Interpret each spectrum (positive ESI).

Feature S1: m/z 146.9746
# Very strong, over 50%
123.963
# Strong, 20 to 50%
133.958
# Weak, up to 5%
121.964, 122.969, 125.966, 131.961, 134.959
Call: Reads as inorganic or metal-containing ion. Retention time: 449 s.

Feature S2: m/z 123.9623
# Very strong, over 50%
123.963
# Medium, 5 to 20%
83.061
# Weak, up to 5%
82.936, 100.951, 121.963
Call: Reads as inorganic or metal-containing ion. Retention time: 523 s.

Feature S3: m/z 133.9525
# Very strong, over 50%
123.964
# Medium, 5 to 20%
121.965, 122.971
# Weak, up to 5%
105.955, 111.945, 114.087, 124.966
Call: Reads as inorganic or metal-containing ion. Retention time: 612 s.

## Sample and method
Species: Homo sapiens
Instrument: maXis
Study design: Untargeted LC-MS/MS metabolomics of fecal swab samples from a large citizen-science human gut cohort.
Clinical group: healthy
Extract: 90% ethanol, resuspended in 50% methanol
Material: feces
Project: AmericanGut3K dataset
